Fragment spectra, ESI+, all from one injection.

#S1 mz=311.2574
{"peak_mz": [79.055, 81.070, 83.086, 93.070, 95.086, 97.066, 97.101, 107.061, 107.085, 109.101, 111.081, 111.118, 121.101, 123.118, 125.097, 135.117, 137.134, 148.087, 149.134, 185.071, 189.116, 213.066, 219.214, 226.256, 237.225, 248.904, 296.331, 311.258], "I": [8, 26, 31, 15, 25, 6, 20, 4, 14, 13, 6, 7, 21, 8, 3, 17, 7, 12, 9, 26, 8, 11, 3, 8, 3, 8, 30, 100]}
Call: Tentatively the lipid MG 16:1 (C19H36O4, [M+H-H2O]+). (p = 0.73). Retention 293 s.
Peaks:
- 79.055 C6H7+
- 81.070 C6H9+
- 83.086 C6H11+
- 93.070 C7H9+
- 95.086 C7H11+
- 97.066 C6H9O+
- 97.101 C7H13+
- 107.085 C8H11+
- 109.101 C8H13+
- 111.081 C7H11O+
- 121.101 C9H13+
- 135.117 C10H15+
- 311.258 C19H35O3+ (precursor)

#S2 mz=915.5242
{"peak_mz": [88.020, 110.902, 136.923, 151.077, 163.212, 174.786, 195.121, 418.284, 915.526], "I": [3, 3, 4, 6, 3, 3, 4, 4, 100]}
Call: The ion is C52H76NaO12+. This ion alone may not settle the call. Retention 306 s.

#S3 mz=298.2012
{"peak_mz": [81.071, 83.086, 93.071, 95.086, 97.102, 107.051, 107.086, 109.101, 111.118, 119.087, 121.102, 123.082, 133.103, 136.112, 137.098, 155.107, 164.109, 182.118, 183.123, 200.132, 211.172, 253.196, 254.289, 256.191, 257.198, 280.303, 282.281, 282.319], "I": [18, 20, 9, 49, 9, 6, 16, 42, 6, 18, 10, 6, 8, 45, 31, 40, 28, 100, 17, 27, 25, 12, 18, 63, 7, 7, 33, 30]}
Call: Tentative composition C16H28NO4+. This ion alone may not settle the call. (p = 0.83). Retention 302 s.
Peaks:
- 81.071 C6H9+
- 83.086 C6H11+
- 93.071 C7H9+
- 95.086 C7H11+
- 97.102 C7H13+
- 107.086 C8H11+
- 109.101 C8H13+
- 121.102 C9H13+
- 136.112 C9H14N+
- 155.107 C9H15O2+
- 182.118 C10H16NO2+
- 256.191 C14H26NO3+

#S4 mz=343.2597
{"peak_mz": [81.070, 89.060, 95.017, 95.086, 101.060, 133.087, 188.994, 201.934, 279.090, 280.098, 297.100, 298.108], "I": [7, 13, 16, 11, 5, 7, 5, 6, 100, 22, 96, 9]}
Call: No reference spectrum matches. No confident formula. Fragments with one fitting formula: 95.086 C7H11+, 89.060 C4H9O2+, 81.070 C6H9+. Retention 301 s.

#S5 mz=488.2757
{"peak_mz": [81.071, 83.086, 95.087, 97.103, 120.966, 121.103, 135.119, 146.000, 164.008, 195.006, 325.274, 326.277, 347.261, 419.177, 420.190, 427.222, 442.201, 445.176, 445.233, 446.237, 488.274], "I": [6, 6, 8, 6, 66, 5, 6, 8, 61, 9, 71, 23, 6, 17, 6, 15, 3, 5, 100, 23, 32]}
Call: Likely the lipid LPE 17:1 (C22H44NO7P, [M+Na]+). This ion alone may not settle the call. (p = 0.75). Retention 303 s.
Peaks:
- 83.086 C6H11+
- 146.000 C4H5NO3P+
- 164.008 C2H8NNaO4P+
- 325.274 C20H37O3+
- 427.222 C20H37NaO6P+
- 445.233 C20H39NaO7P+
- 488.274 C22H44NNaO7P+ (precursor)

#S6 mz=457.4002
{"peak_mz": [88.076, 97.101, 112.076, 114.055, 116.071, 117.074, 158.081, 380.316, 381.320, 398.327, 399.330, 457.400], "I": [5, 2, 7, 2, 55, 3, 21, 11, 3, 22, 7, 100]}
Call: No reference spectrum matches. Candidate ion formulas, none certain: C26H53N2O4+ (score 0.27, explains 81%). Losses from the precursor: C3H9N to 398.327. Fragments with one fitting formula: 158.081 C7H12NO3+, 116.071 C5H10NO2+, 112.076 C6H10NO+, 88.076 C4H10NO+. Retention 309 s.

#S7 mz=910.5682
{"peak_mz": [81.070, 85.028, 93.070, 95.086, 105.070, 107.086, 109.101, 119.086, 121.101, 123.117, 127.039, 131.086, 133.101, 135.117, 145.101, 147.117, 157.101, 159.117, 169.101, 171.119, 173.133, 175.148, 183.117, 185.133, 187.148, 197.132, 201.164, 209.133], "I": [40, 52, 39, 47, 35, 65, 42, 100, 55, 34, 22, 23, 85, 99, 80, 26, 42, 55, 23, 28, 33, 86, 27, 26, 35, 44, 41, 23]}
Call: C52H80NO12+; most likely C52H76O12 as [M+NH4]+. No structure assigned. Likely class: Prenol lipids. (p = 0.90). Retention 304 s.
Peaks:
- 81.070 C6H9+
- 85.028 C4H5O2+
- 93.070 C7H9+
- 95.086 C7H11+
- 105.070 C8H9+
- 107.086 C8H11+
- 109.101 C8H13+
- 119.086 C9H11+
- 121.101 C9H13+
- 123.117 C9H15+
- 127.039 C6H7O3+
- 131.086 C10H11+
- 133.101 C10H13+
- 135.117 C10H15+
- 145.101 C11H13+
- 147.117 C11H15+
- 157.101 C12H13+
- 159.117 C12H15+
- 169.101 C13H13+
- 173.133 C13H17+
- 175.148 C13H19+
- 183.117 C14H15+
- 185.133 C14H17+
- 187.148 C14H19+
- 197.132 C15H17+
- 201.164 C15H21+
- 209.133 C16H17+

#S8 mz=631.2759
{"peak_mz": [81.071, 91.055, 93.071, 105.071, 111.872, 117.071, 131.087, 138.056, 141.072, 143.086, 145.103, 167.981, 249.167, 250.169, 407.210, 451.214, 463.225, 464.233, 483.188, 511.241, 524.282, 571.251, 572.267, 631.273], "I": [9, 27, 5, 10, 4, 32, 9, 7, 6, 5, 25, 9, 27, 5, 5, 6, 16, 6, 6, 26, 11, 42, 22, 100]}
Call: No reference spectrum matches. No confident formula. Losses from the precursor: C6H12O6 to 451.214. Fragments with one fitting formula: 81.071 C6H9+. Retention 310 s.

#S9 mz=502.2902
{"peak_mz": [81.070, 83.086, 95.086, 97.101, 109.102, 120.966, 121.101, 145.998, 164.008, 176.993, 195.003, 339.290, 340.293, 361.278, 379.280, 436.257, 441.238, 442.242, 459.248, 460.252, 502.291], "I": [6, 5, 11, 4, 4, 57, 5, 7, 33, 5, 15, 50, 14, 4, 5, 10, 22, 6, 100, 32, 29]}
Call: C23H46NNaO7P+; most likely C23H46NO7P as [M+Na]+. No structure assigned. Likely class: Glycerophospholipids. (p = 0.95). Retention 309 s.
Peaks:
- 81.070 C6H9+
- 83.086 C6H11+
- 95.086 C7H11+
- 97.101 C7H13+
- 121.101 C9H13+
- 145.998 C2H6NNaO3P+
- 164.008 C2H8NNaO4P+
- 176.993 C3H7NaO5P+
- 195.003 C3H9NaO6P+
- 339.290 C21H39O3+
- 379.280 C21H40NaO4+
- 441.238 C21H39NaO6P+
- 459.248 C21H41NaO7P+
- 502.291 C23H46NNaO7P+ (precursor)

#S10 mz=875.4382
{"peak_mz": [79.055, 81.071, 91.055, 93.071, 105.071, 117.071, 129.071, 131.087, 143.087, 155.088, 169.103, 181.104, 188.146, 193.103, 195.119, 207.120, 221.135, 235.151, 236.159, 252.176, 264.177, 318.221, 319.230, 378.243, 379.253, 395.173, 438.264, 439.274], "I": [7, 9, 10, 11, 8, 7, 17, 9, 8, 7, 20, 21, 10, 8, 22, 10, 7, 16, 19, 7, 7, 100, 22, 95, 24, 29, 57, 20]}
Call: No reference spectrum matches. No confident formula. Fragments with one fitting formula: 129.071 C10H9+, 105.071 C8H9+, 93.071 C7H9+, 91.055 C7H7+, 81.071 C6H9+, 79.055 C6H7+. Retention 305 s.

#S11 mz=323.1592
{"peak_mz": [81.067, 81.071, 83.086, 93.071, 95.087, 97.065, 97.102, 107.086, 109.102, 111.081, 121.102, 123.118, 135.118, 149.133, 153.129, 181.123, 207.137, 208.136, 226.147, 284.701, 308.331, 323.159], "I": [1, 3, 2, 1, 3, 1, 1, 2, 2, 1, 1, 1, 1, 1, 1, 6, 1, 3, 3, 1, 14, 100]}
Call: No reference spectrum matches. No confident formula. Fragments with one fitting formula: 109.102 C8H13+, 97.065 C6H9O+, 93.071 C7H9+. Retention 303 s.

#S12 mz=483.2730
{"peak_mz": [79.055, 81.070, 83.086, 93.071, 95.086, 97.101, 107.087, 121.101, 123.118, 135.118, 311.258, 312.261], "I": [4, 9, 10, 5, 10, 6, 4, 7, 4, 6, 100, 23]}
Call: Tentatively the lipid LPG 16:1 (C22H43O9P, [M+H]+). (p = 0.52). Retention 296 s.
Peaks:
- 79.055 C6H7+
- 81.070 C6H9+
- 83.086 C6H11+
- 93.071 C7H9+
- 95.086 C7H11+
- 97.101 C7H13+
- 121.101 C9H13+
- 311.258 C19H35O3+

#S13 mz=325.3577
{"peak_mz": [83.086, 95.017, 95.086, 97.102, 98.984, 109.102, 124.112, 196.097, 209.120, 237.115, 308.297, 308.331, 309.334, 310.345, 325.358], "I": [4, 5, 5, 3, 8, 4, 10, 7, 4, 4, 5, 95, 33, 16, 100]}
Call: Tentatively N-Oleyl-1,3-propanediamine, CCCCCCCCC=CCCCCCCCCNCCCN or a related isomer (C21H44N2, [M+H]+). Likely class: Organonitrogen compounds. (p = 0.66). Retention 310 s.
Ranked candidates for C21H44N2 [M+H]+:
- N-Oleyl-1,3-propanediamine, CCCCCCCCC=CCCCCCCCCNCCCN, p=66%
- other, p=34%
Peaks:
- 95.086 C7H11+
- 124.112 C8H14N+
- 308.331 C21H42N+
- 325.358 C21H45N2+ (precursor)

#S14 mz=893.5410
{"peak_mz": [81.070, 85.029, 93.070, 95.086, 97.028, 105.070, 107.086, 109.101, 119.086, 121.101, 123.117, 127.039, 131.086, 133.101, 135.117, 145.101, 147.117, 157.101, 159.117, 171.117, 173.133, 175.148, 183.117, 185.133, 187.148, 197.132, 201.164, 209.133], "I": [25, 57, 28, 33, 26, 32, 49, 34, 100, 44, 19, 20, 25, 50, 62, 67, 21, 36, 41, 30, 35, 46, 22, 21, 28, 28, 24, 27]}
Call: Tentative composition C52H77O12+. (p = 0.70). Retention 303 s.
Peaks:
- 81.070 C6H9+
- 85.029 C4H5O2+
- 93.070 C7H9+
- 95.086 C7H11+
- 97.028 C5H5O2+
- 105.070 C8H9+
- 107.086 C8H11+
- 109.101 C8H13+
- 119.086 C9H11+
- 121.101 C9H13+
- 123.117 C9H15+
- 127.039 C6H7O3+
- 131.086 C10H11+
- 133.101 C10H13+
- 135.117 C10H15+
- 145.101 C11H13+
- 147.117 C11H15+
- 157.101 C12H13+
- 159.117 C12H15+
- 171.117 C13H15+
- 173.133 C13H17+
- 175.148 C13H19+
- 183.117 C14H15+
- 185.133 C14H17+
- 187.148 C14H19+
- 197.132 C15H17+
- 201.164 C15H21+
- 209.133 C16H17+

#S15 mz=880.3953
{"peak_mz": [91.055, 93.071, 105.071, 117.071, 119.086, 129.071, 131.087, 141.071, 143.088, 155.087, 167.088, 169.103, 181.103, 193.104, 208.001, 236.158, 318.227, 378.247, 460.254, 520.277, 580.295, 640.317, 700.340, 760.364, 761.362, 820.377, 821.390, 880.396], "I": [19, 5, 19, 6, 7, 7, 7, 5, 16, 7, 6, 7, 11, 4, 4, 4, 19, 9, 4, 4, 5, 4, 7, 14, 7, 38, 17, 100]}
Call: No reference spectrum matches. No confident formula. Fragments with one fitting formula: 93.071 C7H9+. Retention 304 s.

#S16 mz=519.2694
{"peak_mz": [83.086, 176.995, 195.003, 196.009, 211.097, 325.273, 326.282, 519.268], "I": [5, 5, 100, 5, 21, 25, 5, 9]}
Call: C23H45NaO9P+; most likely C23H45O9P as [M+Na]+. No structure assigned. Likely class: Glycerophospholipids. (p = 0.93). Retention 307 s.
Peaks:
- 83.086 C6H11+
- 195.003 C3H9NaO6P+
- 211.097 C11H15O4+
- 325.273 C20H37O3+
- 519.268 C23H45NaO9P+ (precursor)

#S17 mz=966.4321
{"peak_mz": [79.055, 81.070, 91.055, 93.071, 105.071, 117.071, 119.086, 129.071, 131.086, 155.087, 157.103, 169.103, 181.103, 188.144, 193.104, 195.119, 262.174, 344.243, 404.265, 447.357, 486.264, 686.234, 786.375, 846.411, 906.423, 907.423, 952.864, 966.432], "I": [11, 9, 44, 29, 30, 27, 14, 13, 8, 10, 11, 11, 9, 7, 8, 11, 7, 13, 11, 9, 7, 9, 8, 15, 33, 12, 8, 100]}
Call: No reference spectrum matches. No confident formula. Fragments with one fitting formula: 131.086 C10H11+, 81.070 C6H9+, 79.055 C6H7+. Retention 307 s.

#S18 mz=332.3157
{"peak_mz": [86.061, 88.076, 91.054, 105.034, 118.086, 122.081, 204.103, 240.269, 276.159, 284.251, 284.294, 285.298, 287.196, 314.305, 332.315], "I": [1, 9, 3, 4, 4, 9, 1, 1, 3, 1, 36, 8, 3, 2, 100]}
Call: C19H42NO3+; most likely C19H41NO3 as [M+H]+. No structure assigned. (p = 0.76). Retention 306 s.
Ranked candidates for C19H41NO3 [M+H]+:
- CCCCCCCCCCCCCCC[N+]([O-])(CCO)CCO (in silico), p=20%
- other, p=80%
Peaks:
- 88.076 C4H10NO+
- 91.054 C7H7+
- 118.086 C5H12NO2+
- 122.081 C4H12NO3+
- 240.269 C16H34N+
- 284.294 C18H38NO+
- 314.305 C19H40NO2+
- 332.315 C19H42NO3+ (precursor)

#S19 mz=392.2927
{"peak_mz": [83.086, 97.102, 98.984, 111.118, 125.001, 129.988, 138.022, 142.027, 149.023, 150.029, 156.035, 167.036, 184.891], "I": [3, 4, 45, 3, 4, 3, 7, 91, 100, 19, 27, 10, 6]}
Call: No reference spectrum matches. Candidate ion formulas, none certain: C20H43NO4P+ (score 0.29, explains 60%). Retention 309 s.

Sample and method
Organism or sample type: Zea mays with Bacillus subtilis
Instrument: Q-Exactive
Preparation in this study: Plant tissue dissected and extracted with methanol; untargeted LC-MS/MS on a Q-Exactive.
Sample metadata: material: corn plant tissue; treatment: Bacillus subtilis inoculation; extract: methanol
Title: Corn-Bacillus Interaction V
